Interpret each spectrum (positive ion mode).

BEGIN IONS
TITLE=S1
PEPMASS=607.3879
87.0442 69
89.0599 31
177.1276 68 C12H17O+
178.1310 97
195.0612 26
201.2023 26
207.1008 35
263.1649 51
264.1681 41
265.1688 41
327.0777 298 C18H16O4P+
334.2413 43
383.1407 437 C22H24O4P+
439.2034 578 C26H32O4P+
495.2658 999 C30H40O4P+
498.7165 27
551.3277 390 C34H48O4P+ (C4H8 lost)
555.1802 34
564.6795 27
END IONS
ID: Ion C38H56O4P+, likely [M+H]+ of C38H55O4P; structure open. Retention time: 11.0 min.
Chance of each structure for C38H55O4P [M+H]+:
  CC(C)(C)c1ccc(OP(=O)(Oc2ccc(C(C)(C)C)cc2C(C)(C)C)Oc2ccc(C(C)(C)C)cc2C(C)(C)C)cc1 (in silico) 0.16
  (2-tert-butylphenyl) bis(2,4-ditert-butylphenyl) phosphate, CC(C)(C)c1ccc(OP(=O)(Oc2ccccc2C(C)(C)C)Oc2ccc(C(C)(C)C)cc2C(C)(C)C)c(C(C)(C)C)c1 0.04
  something else 0.80

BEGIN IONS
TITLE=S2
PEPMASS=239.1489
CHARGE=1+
89.0597 999 C4H9O2+
97.1012 29
99.0441 24
107.0702 21
133.0858 450 C6H13O3+
151.0965 44 C6H15O4+ (C4H8O2 lost)
177.1125 29
180.0765 36
195.1222 26
239.1492 114 precursor
END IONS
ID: [M+H]+ of C10H22O6; probably pentaethylene glycol, OCCOCCOCCOCCOCCO or a near isomer. Class: Organooxygen compounds. Retention time: 11.3 min.
Chance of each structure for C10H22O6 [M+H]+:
  pentaethylene glycol, OCCOCCOCCOCCOCCO 0.45
  something else 0.55

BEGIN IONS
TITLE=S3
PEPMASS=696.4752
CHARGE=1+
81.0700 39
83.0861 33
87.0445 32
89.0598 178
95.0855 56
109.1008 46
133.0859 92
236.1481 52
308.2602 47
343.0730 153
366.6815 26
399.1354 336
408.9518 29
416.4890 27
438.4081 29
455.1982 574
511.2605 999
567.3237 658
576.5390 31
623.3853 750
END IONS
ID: By mass alone: 133.0859 C6H13O3+, 95.0855 C7H11+, 89.0598 C4H9O2+. Retention time: 11.4 min.

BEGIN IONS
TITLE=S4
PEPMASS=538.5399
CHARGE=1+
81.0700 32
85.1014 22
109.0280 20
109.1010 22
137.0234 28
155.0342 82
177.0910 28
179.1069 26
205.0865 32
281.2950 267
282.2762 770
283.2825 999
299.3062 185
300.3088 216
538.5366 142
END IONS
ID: The ion is C34H69N2O2+. What was isolated is the M+1 isotope of that ion. Retention time: 11.6 min.

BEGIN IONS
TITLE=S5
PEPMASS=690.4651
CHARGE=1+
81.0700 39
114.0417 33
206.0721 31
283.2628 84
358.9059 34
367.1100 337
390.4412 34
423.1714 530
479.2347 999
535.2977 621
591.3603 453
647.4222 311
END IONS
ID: Formula candidates: C43H65NO4P+ 0.13; C32H68NO14+ 0.13. Retention time: 11.9 min.

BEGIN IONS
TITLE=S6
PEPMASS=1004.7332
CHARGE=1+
83.0856 26
95.0856 22
109.1009 31
121.1011 20
123.1169 20
125.1324 85 C9H17+
131.0855 38
133.1010 48 C10H13+
135.1167 374 C10H15+
149.1326 61 C11H17+
159.1170 21
163.1481 39
173.1325 696 C13H17+
177.1638 348 C13H21+
185.1327 49 C14H17+
189.1637 146 C14H21+
203.1792 24
255.2106 133 C19H27+
257.2264 28
259.2421 999 C19H31+
401.2688 55 C25H37O4+
683.4672 83 C45H63O5+
687.4962 60 C45H67O5+
END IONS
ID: Tentative composition C65H98NO7+. Retention time: 12.1 min.

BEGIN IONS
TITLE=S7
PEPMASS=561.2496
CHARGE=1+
87.0441 24
123.9028 25
165.8650 21
173.1814 25
371.0356 23
444.2310 31
459.2543 74 C31H31N4+
485.1916 23
487.2510 526
515.2435 999 C33H31N4O2+ (CH2O2 lost)
547.6634 24
561.2491 616 precursor
END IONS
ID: Tentative composition C34H33N4O4+. Retention time: 12.1 min.

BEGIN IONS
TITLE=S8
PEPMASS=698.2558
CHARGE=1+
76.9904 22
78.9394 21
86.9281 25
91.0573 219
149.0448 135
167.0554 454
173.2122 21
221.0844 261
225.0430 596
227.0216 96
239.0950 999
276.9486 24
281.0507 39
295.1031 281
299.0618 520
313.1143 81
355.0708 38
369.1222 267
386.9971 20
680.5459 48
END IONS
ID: Likely siloxane background ion. Retention time: 12.5 min.

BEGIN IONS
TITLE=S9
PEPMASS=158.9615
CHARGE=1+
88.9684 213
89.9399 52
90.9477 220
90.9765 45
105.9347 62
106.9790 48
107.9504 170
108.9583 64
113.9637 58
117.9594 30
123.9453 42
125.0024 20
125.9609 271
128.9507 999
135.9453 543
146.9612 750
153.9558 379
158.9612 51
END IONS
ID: Likely inorganic or metal-containing ion. Retention time: 13.4 min.

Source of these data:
Mass spectrometer: Q Exactive
This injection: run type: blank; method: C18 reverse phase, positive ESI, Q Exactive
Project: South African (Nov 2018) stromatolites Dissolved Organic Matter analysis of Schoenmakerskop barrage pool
